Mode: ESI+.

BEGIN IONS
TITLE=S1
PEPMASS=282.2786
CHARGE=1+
79.054 3 C6H7+
81.070 7 C6H9+
83.086 8 C6H11+
84.044 2 C4H6NO+
93.070 2 C7H9+
95.086 12 C7H11+
96.081 7 C6H10N+
97.101 2 C7H13+
107.085 3 C8H11+
109.101 5 C8H13+
121.101 3 C9H13+
168.138 13 C10H18NO+
180.139 2
236.200 6
240.269 3 C16H34N+ (C2H2O lost)
241.264 2
246.185 2
252.268 13 C17H34N+ (CH2O lost)
264.195 20
264.268 8 C18H34N+ (H2O lost)
265.181 2
282.278 100 C18H36NO+ precursor
END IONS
The ion is C18H36NO+. Retention 9.3 min.

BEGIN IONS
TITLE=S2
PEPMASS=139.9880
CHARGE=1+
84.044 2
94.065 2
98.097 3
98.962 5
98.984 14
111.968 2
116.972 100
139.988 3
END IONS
Reads as inorganic or metal-containing ion. This scan alone may not settle the call. Retention 9.5 min.

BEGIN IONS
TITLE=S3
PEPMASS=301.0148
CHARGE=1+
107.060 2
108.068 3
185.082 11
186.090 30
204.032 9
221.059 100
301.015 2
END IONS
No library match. Ranked ion formulas (unconfirmed): C10H10ClN4O3S+, score 0.09. Losses from the precursor: SO3 to 221.059. Retention 9.6 min.

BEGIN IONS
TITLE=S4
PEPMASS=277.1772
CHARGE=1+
79.054 3 C6H7+
81.070 6 C6H9+
93.070 8 C7H9+
95.085 6 C7H11+
105.070 3 C8H9+
107.086 7 C8H11+
109.101 5 C8H13+
119.085 2 C9H11+
121.101 8 C9H13+
133.101 4 C10H13+
135.117 11 C10H15+
145.101 2 C11H13+
147.117 3 C11H15+
149.132 7 C11H17+
159.117 1 C12H15+
161.133 1 C12H17+
212.870 3
230.882 5
241.198 2
248.891 4
259.205 2
277.177 100 C15H26NaO3+ precursor
END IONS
Tentative composition C15H26NaO3+. Retention 9.5 min.

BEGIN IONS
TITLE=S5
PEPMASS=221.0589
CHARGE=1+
81.070 2 C6H9+
95.086 2
105.070 2 C8H9+
107.060 2 C6H7N2+
107.086 1
108.068 4
109.101 1
119.086 1
121.101 1
145.101 1
147.117 2
159.079 1
161.042 2
161.133 1
163.112 2
169.063 2
185.082 18 C10H9N4+ (HCl lost)
186.090 40 C10H10N4+•
203.143 1
203.179 3
204.032 2 C10H7ClN3+ (NH3 lost)
221.059 100 C10H10ClN4+ precursor
END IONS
Ion C10H10ClN4+, likely [M+H]+ of C10H9ClN4; structure open. This scan alone may not settle the call. Retention 9.5 min.
Chance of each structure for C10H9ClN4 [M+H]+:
- 4-N-(6-chloropyridazin-3-yl)benzene-1,4-diamine, Nc1ccc(Nc2ccc(Cl)nn2)cc1 0.26
- 4-N-(5-chloropyrimidin-2-yl)benzene-1,4-diamine, Nc1ccc(Nc2ncc(Cl)cn2)cc1 0.04
- Nc1ccc(Nc2nccc(Cl)n2)cc1 (in silico) 0.03
- something else 0.67

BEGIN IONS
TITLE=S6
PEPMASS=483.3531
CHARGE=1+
86.096 2
97.065 3
99.080 3
113.060 4
115.075 8 C6H11O2+
117.091 100 C6H13O2+
118.861 2
175.133 29 C9H19O3+
233.176 4
241.821 2
332.414 2
447.347 11
END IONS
Tentatively PPG (8), CC(O)COC(C)COC(C)COC(C)COC(C)COC(C)COC(C)COC(C)CO (C24H50O9, [M+H]+). Retention 9.0 min.
Chance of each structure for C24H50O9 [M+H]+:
- PPG (8), CC(O)COC(C)COC(C)COC(C)COC(C)COC(C)COC(C)COC(C)CO 0.62
- CC(O)COC(C)COC(C)COC(C)COCC(C)OCC(C)OCC(C)OCC(C)O 0.06
- OCCCOCCCOCCCOCCCOCCCOCCCOCCCOCCCO 0.06
- something else 0.26

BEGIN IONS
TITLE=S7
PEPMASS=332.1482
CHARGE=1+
79.054 1
81.070 3
83.085 1
90.055 9 C3H8NO2+
93.070 1
95.085 3
105.034 10 C7H5O+
107.086 1
109.101 2
149.060 100 C9H9O2+
266.284 3
278.284 4
296.294 20
314.305 13
END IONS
Tentative composition C18H22NO5+. Retention 9.1 min.

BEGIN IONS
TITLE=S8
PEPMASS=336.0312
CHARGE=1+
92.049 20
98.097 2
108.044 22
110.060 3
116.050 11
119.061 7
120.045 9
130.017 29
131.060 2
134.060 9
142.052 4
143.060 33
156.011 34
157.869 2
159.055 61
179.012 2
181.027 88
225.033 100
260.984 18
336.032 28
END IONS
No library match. Ranked ion formulas (unconfirmed): C10H14N3O6S2+, score 0.81. Top candidate: [M+H]+ of C10H13N3O6S2. If C10H14N3O6S2+: fragments: 225.033 C9H9N2O3S+, 181.027 C4H9N2O4S+, 159.055 C9H7N2O+, 156.011 C6H6NO2S+, 143.060 C9H7N2+, 134.060 C8H8NO+, 120.045 C7H6NO+, 119.061 C7H7N2+, 116.050 C8H6N+, 108.044 C6H6NO+, 92.049 C6H6N+. Retention 8.9 min.

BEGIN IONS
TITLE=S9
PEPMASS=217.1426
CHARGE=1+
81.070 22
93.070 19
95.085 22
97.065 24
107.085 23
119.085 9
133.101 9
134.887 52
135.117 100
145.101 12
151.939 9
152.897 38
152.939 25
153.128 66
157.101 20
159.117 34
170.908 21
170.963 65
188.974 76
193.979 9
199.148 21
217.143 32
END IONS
The ion is C11H21O4+. This ion alone may not settle the call. Retention 9.1 min.

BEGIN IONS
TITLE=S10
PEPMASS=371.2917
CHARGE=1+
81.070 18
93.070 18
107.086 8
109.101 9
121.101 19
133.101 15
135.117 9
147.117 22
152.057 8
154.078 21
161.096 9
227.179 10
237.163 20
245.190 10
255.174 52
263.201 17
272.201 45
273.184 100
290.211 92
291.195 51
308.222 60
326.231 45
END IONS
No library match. Formula: undetermined. Low-mass fragments fit 147.117 C11H15+, 135.117 C10H15+, 133.101 C10H13+, 121.101 C9H13+, 109.101 C8H13+, 107.086 C8H11+, 93.070 C7H9+, 81.070 C6H9+. Retention 9.4 min.

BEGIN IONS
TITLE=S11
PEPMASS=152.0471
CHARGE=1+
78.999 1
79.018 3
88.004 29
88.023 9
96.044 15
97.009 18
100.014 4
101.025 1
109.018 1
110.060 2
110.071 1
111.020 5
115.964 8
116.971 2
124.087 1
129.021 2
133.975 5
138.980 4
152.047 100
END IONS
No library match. Formula: undetermined. Low-mass fragments fit 79.018 C5H3O+. Retention 9.0 min.

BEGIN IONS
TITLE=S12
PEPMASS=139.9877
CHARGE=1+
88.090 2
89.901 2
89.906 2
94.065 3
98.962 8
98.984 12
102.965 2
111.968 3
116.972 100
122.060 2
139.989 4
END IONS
Reads as inorganic or metal-containing ion. This scan alone may not settle the call. Retention 8.9 min.

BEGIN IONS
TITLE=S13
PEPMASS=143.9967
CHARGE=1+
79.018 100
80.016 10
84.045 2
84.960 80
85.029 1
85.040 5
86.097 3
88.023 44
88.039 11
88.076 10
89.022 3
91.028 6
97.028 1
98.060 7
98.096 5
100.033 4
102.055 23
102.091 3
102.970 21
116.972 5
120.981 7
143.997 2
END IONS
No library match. Formula: undetermined. Low-mass fragments fit 79.018 C5H3O+. Retention 9.3 min.

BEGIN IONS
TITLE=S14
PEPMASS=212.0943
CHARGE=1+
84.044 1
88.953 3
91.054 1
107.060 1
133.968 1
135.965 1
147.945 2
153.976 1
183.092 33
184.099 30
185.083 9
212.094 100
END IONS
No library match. Formula: undetermined. Losses from the precursor: HCN to 185.083, CO to 184.099. Retention 9.4 min.

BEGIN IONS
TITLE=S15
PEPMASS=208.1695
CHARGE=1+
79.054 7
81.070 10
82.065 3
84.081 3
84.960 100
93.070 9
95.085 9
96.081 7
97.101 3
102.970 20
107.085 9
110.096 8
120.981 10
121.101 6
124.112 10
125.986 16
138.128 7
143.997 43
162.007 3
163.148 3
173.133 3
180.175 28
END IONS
Tentative composition C13H22NO+. Much of the strong signal is not assigned to this ion. Retention 9.2 min.

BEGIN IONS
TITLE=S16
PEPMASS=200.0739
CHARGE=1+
76.928 8
88.076 3
88.968 5 C2HO2S+
90.948 2
91.054 48 C7H7+
107.049 6 C7H7O+ (C2H7NOS lost)
107.950 3
109.065 100 C7H9O+ (C2H5NOS lost)
114.971 3
119.060 32
124.052 2
125.961 4
128.951 27
135.945 9
135.965 6
146.961 22
153.956 7
153.975 4
155.016 87 C7H7O2S+ (C2H7N lost)
158.961 9
176.972 4
200.074 7 C9H14NO2S+ precursor
END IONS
Tentative composition C9H14NO2S+. The call may need more than this one scan. Retention 9.3 min.

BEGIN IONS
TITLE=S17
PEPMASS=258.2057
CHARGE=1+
81.070 28 C6H9+
83.086 43 C6H11+
95.085 59 C7H11+
97.101 47 C7H13+
107.085 21 C8H11+
109.101 19 C8H13+
111.117 25 C8H15+
121.101 26 C9H13+
135.117 17 C10H15+
147.117 41 C11H15+
169.159 17 C11H21O+ (C3H7NO2 lost)
170.964 61
187.148 39 C14H19+ (H9NO3 lost)
188.974 52
193.979 42
198.221 20
205.158 16 C14H21O+ (2 H2O + NH3 lost)
211.990 25
212.201 28 C13H26NO+ (CH2O2 lost)
223.170 63 C14H23O2+ (H2O + NH3 lost)
240.268 100
258.206 21 C14H28NO3+ precursor
END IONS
The ion is C14H28NO3+. Retention 8.9 min.

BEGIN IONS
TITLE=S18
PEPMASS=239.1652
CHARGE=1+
89.060 22
95.049 12 C6H7O+
95.085 9 C7H11+
105.033 100 C7H5O+
109.065 18 C7H9O+
109.101 9 C8H13+
121.101 16 C9H13+
123.080 30 C8H11O+
126.055 13
127.058 13
133.086 10
133.101 8 C10H13+
163.075 88
165.018 42
179.143 13 C12H19O+ (C2H4O2 lost)
182.117 20
183.121 41
193.050 12
193.159 41 C13H21O+ (CH2O2 lost)
195.081 13
221.154 61 C14H21O2+ (H2O lost)
239.164 17 C14H23O3+ precursor
END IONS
Ion C14H23O3+, likely [M+H]+ of C14H22O3; structure open. Retention 9.3 min.

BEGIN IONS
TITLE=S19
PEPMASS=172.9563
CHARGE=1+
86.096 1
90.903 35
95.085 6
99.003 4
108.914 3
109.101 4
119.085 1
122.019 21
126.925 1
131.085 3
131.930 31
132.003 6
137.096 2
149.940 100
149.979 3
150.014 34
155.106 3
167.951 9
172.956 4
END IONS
Likely iron adduct ion: FeC4H6N2Cl+. Retention 9.1 min.

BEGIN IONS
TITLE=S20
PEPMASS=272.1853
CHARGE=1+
81.070 5 C6H9+
83.049 5 C5H7O+
109.101 7 C8H13+
111.044 80 C6H7O2+
119.085 6 C9H11+
121.101 18 C9H13+
129.055 7 C6H9O3+
140.070 5 C7H10NO2+
152.071 7
157.015 9
159.117 11 C12H15+
183.117 6 C14H15+ (H11NO4 lost)
196.133 11 C11H18NO2+ (C3H8O2 lost)
201.127 6 C14H17O+ (H9NO3 lost)
212.237 100
214.180 5 C12H24NO2+ (C2H2O2 lost)
219.138 23 C14H19O2+ (2 H2O + NH3 lost)
236.073 9
237.149 17 C14H21O3+ (H2O + NH3 lost)
254.085 8
254.175 5 C14H24NO3+ (H2O lost)
254.248 5
END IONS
Tentative composition C14H26NO4+. Retention 9.0 min.

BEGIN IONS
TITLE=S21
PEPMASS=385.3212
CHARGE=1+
97.065 1
167.154 25 C10H19N2+
203.143 2 C14H19O+
219.174 54 C15H23O+
282.243 3
385.321 100 C25H41N2O+ precursor
END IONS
Tentative composition C25H41N2O+. Retention 9.0 min.

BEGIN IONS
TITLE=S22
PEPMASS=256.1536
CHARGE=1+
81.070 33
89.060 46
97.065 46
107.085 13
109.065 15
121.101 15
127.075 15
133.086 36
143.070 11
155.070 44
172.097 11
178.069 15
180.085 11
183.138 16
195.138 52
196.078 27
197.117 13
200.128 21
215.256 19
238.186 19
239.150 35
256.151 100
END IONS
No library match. Ranked ion formulas (unconfirmed): C13H22NO4+, score 0.34. Low-mass fragments fit 127.075 C7H11O2+, 121.101 C9H13+, 109.065 C7H9O+, 107.085 C8H11+, 89.060 C4H9O2+, 81.070 C6H9+. Retention 9.1 min.
